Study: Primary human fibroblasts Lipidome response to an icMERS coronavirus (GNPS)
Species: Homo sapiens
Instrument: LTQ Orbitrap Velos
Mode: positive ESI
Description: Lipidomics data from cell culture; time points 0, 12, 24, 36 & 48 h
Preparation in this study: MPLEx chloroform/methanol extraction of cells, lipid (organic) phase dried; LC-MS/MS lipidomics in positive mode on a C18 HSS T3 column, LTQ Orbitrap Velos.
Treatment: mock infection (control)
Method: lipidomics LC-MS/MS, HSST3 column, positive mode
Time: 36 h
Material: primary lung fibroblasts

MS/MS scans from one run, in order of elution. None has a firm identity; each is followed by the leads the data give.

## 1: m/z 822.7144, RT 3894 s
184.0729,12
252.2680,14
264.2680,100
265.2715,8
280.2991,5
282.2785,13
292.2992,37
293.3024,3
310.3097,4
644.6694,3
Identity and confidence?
Tentatively the lipid HexCer 44:1;O2 (C50H97NO8, [M+H-H2O]+).
Annotated peaks: 184.0729: C9H12O4+•; 252.2680: C17H34N+; 264.2680: C18H34N+; 280.2991: C19H38N+; 282.2785: C18H36NO+; 292.2992: C20H38N+; 310.3097: C20H40NO+

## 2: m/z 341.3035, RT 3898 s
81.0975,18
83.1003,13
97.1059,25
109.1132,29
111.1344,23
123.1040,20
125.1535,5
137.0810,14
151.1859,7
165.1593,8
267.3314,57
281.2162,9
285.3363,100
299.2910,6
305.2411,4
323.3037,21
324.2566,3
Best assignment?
Ion formula probably C21H41O3+. A better scan would help confirm this. Much of the strong signal is not assigned to this ion.

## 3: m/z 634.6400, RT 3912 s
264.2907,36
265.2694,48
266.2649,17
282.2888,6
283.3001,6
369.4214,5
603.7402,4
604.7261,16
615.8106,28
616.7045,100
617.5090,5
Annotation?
Ion formula probably C42H82NO2+. The selected precursor is its M+2 isotope peak.

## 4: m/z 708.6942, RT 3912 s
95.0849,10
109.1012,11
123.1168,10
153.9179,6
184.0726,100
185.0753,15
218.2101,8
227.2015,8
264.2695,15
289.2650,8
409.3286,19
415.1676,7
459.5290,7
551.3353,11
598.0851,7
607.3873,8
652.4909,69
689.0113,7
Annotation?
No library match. No formula scored well. Small ions: 123.1168 C9H15+, 109.1012 C8H13+, 95.0849 C7H11+.

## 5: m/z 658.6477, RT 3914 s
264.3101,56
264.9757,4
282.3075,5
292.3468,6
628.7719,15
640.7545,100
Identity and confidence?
The ion is C44H84NO2+. A better scan would help confirm this. Much of the strong signal is not assigned to this ion.

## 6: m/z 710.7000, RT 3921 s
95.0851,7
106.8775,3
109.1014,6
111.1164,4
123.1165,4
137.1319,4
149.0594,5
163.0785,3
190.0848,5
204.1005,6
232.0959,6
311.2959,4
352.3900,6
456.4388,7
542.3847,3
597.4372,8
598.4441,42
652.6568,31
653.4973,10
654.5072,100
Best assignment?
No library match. No formula scored well. Small ions: 109.1014 C8H13+, 95.0851 C7H11+.

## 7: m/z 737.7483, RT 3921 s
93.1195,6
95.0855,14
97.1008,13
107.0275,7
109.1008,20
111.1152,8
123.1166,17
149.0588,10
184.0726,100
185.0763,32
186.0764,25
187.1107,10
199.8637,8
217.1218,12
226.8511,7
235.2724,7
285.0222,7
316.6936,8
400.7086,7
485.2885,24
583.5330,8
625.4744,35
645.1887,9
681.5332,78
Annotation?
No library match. No formula scored well. Small ions: 123.1166 C9H15+, 109.1008 C8H13+, 97.1008 C7H13+, 95.0855 C7H11+.

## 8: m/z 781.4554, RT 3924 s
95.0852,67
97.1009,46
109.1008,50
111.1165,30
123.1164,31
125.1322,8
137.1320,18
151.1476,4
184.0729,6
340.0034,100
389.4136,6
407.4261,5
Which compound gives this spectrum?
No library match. No formula scored well. Small ions: 137.1320 C10H17+, 125.1322 C9H17+, 123.1164 C9H15+, 111.1165 C8H15+, 109.1008 C8H13+, 97.1009 C7H13+, 95.0852 C7H11+.

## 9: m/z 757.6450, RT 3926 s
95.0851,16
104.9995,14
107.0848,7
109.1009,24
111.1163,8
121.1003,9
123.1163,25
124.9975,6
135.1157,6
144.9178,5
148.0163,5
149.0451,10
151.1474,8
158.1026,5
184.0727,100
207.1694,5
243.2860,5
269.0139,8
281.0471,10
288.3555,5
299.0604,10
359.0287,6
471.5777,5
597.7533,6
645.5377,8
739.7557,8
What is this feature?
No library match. No formula scored well. Small ions: 151.1474 C11H19+, 135.1157 C10H15+, 123.1163 C9H15+, 121.1003 C9H13+, 111.1163 C8H15+, 109.1009 C8H13+, 107.0848 C8H11+, 95.0851 C7H11+.

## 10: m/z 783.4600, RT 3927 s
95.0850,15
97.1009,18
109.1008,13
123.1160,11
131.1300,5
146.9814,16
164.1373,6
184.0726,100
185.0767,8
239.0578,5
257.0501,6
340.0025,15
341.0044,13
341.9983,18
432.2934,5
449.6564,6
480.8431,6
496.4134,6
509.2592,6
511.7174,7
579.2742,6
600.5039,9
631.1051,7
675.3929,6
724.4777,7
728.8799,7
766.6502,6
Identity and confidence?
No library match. No formula scored well. Small ions: 123.1160 C9H15+, 109.1008 C8H13+, 97.1009 C7H13+, 95.0850 C7H11+.

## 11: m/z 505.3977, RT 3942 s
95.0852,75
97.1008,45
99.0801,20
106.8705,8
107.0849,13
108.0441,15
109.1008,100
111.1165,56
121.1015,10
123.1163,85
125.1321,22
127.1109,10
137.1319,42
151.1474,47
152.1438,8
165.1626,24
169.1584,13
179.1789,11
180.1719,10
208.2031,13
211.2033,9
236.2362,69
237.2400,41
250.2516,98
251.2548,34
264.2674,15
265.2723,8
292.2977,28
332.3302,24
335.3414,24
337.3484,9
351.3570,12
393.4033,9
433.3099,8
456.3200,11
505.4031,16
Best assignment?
Ion formula probably C30H53N2O4+. A better scan would help confirm this.
Annotated peaks: 95.0852: C7H11+; 97.1008: C7H13+; 99.0801: C6H11O+; 107.0849: C8H11+; 108.0441: C6H6NO+; 109.1008: C8H13+; 111.1165: C8H15+; 121.1015: C9H13+; 123.1163: C9H15+; 125.1321: C9H17+; 127.1109: C8H15O+; 137.1319: C10H17+; 151.1474: C11H19+; 152.1438: C10H18N+; 165.1626: C12H21+; 169.1584: C11H21O+; 179.1789: C13H23+; 236.2362: C16H30N+; 250.2516: C17H32N+; 264.2674: C18H34N+; 292.2977: C20H38N+; 332.3302: C23H42N+; 335.3414: C22H43N2+; 505.4031: precursor

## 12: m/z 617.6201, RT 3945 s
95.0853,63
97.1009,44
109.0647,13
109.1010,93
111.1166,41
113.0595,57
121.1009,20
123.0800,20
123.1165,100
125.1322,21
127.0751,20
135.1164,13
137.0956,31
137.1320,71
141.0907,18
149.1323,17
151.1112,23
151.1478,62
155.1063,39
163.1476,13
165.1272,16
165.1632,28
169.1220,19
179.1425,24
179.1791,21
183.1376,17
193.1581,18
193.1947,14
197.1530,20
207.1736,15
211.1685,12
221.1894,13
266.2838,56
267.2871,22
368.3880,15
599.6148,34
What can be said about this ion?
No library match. Ranked ion formulas (unconfirmed): C42H81O2+ (score 0.63, explains 90%). Assuming C42H81O2+: assigned ions: 599.6148 C42H79O+, 221.1894 C15H25O+, 211.1685 C13H23O2+, 207.1736 C14H23O+, 197.1530 C12H21O2+, 193.1947 C14H25+, 193.1581 C13H21O+, 183.1376 C11H19O2+, 179.1791 C13H23+, 179.1425 C12H19O+, 169.1220 C10H17O2+, 165.1632 C12H21+, 165.1272 C11H17O+, 163.1476 C12H19+, 155.1063 C9H15O2+, 151.1478 C11H19+, 151.1112 C10H15O+, 149.1323 C11H17+, 141.0907 C8H13O2+, 137.1320 C10H17+, 137.0956 C9H13O+, 135.1164 C10H15+, 127.0751 C7H11O2+, 125.1322 C9H17+, 123.1165 C9H15+, 123.0800 C8H11O+, 121.1009 C9H13+, 113.0595 C6H9O2+, 111.1166 C8H15+, 109.1010 C8H13+, 109.0647 C7H9O+, 97.1009 C7H13+, 95.0853 C7H11+.

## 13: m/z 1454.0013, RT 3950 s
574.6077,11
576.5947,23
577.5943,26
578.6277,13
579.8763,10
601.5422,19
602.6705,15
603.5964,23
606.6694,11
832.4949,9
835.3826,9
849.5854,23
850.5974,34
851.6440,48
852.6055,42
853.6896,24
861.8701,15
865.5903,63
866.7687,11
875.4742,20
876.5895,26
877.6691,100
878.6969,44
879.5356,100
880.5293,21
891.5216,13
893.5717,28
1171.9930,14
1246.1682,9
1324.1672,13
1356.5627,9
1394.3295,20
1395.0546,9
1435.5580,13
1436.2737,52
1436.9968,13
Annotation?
Ion formula probably C81H147O17P2+. This ion alone may not settle the call. Much of the strong signal is not assigned to this ion.

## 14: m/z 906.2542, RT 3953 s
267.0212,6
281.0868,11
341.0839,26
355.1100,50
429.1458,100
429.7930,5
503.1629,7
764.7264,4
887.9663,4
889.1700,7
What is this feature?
Likely siloxane background ion. A better scan would help confirm this.

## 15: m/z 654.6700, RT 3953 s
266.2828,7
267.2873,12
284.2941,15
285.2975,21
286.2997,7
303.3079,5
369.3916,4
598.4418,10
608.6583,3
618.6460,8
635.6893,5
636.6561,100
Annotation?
Likely inorganic or metal-containing ion. A better scan would help confirm this.

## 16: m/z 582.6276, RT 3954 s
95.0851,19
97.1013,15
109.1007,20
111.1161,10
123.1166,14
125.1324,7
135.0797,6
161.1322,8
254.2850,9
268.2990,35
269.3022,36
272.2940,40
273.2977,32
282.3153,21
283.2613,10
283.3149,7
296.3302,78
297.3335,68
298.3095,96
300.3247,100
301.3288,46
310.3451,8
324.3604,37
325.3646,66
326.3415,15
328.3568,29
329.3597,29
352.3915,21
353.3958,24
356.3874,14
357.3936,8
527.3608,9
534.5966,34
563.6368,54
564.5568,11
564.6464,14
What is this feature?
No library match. No formula scored well. Small ions: 161.1322 C12H17+, 125.1324 C9H17+, 123.1166 C9H15+, 111.1161 C8H15+, 109.1007 C8H13+, 97.1013 C7H13+, 95.0851 C7H11+.
